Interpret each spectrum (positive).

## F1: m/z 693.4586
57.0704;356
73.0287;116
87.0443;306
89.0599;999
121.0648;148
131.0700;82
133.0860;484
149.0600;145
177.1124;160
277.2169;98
Tentative formulas, best first: C39H65O10+ (score 0.17, explains 100%). Small ions: 89.0599 C4H9O2+, 87.0443 C4H7O2+, 57.0704 C4H9+. Commonly read as 89.0599 (polyethylene glycol unit), though other structures fit. It comes off at 245 s.

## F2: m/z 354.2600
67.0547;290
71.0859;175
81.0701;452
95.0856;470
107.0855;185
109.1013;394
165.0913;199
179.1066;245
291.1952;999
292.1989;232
Small ions: 109.1013 C8H13+, 95.0856 C7H11+, 81.0701 C6H9+. It comes off at 246 s.

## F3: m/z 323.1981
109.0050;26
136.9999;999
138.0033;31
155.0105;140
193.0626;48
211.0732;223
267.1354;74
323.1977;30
Fragments: 267.1354 C11H24O5P+, 211.0732 C7H16O5P+, 193.0626 C7H14O4P+, 155.0105 C3H8O5P+, 136.9999 C3H6O4P+. Likely butyl 3-dibutoxyphosphorylpropanoate, CCCCOC(=O)CCP(=O)(OCCCC)OCCCC (C15H31O5P, [M+H]+). Class: Organic phosphonic acids and derivatives. Estimated probability 0.73. It comes off at 246 s.
Ranked candidates for C15H31O5P [M+H]+: butyl 3-dibutoxyphosphorylpropanoate, CCCCOC(=O)CCP(=O)(OCCCC)OCCCC, p=73% | other, p=27%

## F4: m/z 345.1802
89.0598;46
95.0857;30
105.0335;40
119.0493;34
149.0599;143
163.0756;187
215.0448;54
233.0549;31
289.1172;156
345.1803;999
Tentative composition C19H25N2O4+. The call may need more than this one scan. Estimated probability 0.56. It comes off at 247 s.

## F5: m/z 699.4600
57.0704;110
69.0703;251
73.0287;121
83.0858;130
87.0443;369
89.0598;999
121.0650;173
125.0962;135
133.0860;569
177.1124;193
Small ions: 89.0598 C4H9O2+, 87.0443 C4H7O2+, 69.0703 C5H9+. Commonly read as 89.0598 (polyethylene glycol unit), though other structures fit. It comes off at 248 s.

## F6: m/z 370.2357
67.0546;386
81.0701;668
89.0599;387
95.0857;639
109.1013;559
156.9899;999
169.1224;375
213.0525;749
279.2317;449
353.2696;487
Small ions: 109.1013 C8H13+, 95.0857 C7H11+, 81.0701 C6H9+. It comes off at 250 s.

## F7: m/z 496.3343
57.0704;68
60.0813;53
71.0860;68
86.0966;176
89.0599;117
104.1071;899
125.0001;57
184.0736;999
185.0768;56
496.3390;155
Small ions: 104.1071 C5H14NO+, 89.0599 C4H9O2+, 86.0966 C5H12N+. Commonly read as 104.1071 (choline), though other structures fit. It comes off at 251 s.

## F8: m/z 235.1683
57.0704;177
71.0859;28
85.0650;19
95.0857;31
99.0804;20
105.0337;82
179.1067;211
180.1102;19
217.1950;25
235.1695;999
Main product ions: 179.1067 C11H15O2+, 105.0337 C7H5O+, 95.0857 C7H11+, 57.0704 C4H9+. Likely 3,5-Ditert-butyl-4-hydroxybenzaldehyde, CC(C)(C)c1cc(C=O)cc(C(C)(C)C)c1O (C15H22O2, [M+H]+). Estimated probability 0.81. It comes off at 251 s.
Ranked candidates for C15H22O2 [M+H]+: 3,5-Ditert-butyl-4-hydroxybenzaldehyde, CC(C)(C)c1cc(C=O)cc(C(C)(C)C)c1O, p=81% | 3,5-Di-tert-butylsalicylaldehyde, CC(C)(C)c1cc(C=O)c(O)c(C(C)(C)C)c1, p=6% | other, p=13%

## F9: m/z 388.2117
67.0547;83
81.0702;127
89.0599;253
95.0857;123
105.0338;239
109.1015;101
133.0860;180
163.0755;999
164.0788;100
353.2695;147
Fragment formulas: 163.0755 C10H11O2+, 105.0338 C7H5O+, 95.0857 C7H11+, 81.0702 C6H9+. Tentative composition C22H30NO5+. Estimated probability 0.71. It comes off at 252 s.

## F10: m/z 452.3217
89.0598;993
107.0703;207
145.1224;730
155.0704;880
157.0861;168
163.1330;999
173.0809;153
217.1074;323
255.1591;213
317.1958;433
Fragments: 163.1330 C8H19O3+, 155.0704 C8H11O3+, 89.0598 C4H9O2+. Likely Bis[2-(2-butoxyethoxy)ethyl] hexandioate, CCCCOCCOCCOC(=O)CCCCC(=O)OCCOCCOCCCC (C22H42O8, [M+NH4]+). Estimated probability 0.71. It comes off at 253 s.
Ranked candidates for C22H42O8 [M+NH4]+: Bis[2-(2-butoxyethoxy)ethyl] hexandioate, CCCCOCCOCCOC(=O)CCCCC(=O)OCCOCCOCCCC, p=71% | bis[2-(2-butoxyethoxy)ethyl] 2-propylpropanedioate, CCCCOCCOCCOC(=O)C(CCC)C(=O)OCCOCCOCCCC, p=3% | other, p=26%

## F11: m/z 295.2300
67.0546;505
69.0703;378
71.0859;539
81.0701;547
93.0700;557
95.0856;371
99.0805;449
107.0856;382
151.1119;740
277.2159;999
Small ions: 93.0700 C7H9+, 81.0701 C6H9+, 71.0859 C5H11+. It comes off at 257 s.

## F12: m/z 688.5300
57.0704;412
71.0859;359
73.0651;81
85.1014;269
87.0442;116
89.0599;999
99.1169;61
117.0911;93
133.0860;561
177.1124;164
Small ions: 89.0599 C4H9O2+, 71.0859 C5H11+, 57.0704 C4H9+. Commonly read as 89.0599 (polyethylene glycol unit), though other structures fit. It comes off at 261 s.

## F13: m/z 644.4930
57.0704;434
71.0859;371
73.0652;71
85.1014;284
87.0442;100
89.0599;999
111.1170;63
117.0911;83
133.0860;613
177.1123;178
Fragment formulas: 133.0860 C6H13O3+, 89.0599 C4H9O2+, 57.0704 C4H9+. [M+NH4]+ of C32H66O11; a weak lead is CCCCCCCCCCCCOCCOCCOCCOCCOCCOCCOCCOCCOCCOCCO or something close to it. Estimated probability 0.54. It comes off at 262 s.
Ranked candidates for C32H66O11 [M+NH4]+: CCCCCCCCCCCCOCCOCCOCCOCCOCCOCCOCCOCCOCCOCCO, p=54% | other, p=46%

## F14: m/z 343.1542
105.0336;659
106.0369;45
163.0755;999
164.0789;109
Peaks explained: 163.0755 C10H11O2+, 105.0336 C7H5O+. Tentatively Di(propylene glycol) dibenzoate, CC(COCC(C)OC(=O)c1ccccc1)OC(=O)c1ccccc1 (C20H22O5, [M+H]+). Class: Benzene and substituted derivatives. Estimated probability 0.61. It comes off at 263 s.
Ranked candidates for C20H22O5 [M+H]+: Di(propylene glycol) dibenzoate, CC(COCC(C)OC(=O)c1ccccc1)OC(=O)c1ccccc1, p=61% | 2-(2-benzoyloxypropoxy)propyl benzoate, CC(COC(=O)c1ccccc1)OCC(C)OC(=O)c1ccccc1, p=11% | 3-(3-benzoyloxypropoxy)propyl benzoate, O=C(OCCCOCCCOC(=O)c1ccccc1)c1ccccc1, p=10% | 2-(1-benzoyloxypropan-2-yloxy)propyl benzoate, CC(COC(=O)c1ccccc1)OC(C)COC(=O)c1ccccc1, p=9% | other, p=9%

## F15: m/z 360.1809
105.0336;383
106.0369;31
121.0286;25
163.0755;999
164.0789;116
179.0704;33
Fragment formulas: 163.0755 C10H11O2+, 105.0336 C7H5O+. Tentatively Di(propylene glycol) dibenzoate, CC(COCC(C)OC(=O)c1ccccc1)OC(=O)c1ccccc1 (C20H22O5, [M+NH4]+). Class: Benzene and substituted derivatives. Estimated probability 0.63. It comes off at 263 s.
Ranked candidates for C20H22O5 [M+NH4]+: Di(propylene glycol) dibenzoate, CC(COCC(C)OC(=O)c1ccccc1)OC(=O)c1ccccc1, p=63% | 2-(2-benzoyloxypropoxy)propyl benzoate, CC(COC(=O)c1ccccc1)OCC(C)OC(=O)c1ccccc1, p=14% | 2-(1-benzoyloxypropan-2-yloxy)propyl benzoate, CC(COC(=O)c1ccccc1)OC(C)COC(=O)c1ccccc1, p=6% | 3-(3-benzoyloxypropoxy)propyl benzoate, O=C(OCCCOCCCOC(=O)c1ccccc1)c1ccccc1, p=4% | other, p=13%

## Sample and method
Species: Homo sapiens
MS platform: Q Exactive
Method: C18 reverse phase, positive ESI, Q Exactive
Material: feces
Extract: ethanol-water (9:1)
Time: day 4
Tags: SEED, untargeted metabolomics, fecal
Repository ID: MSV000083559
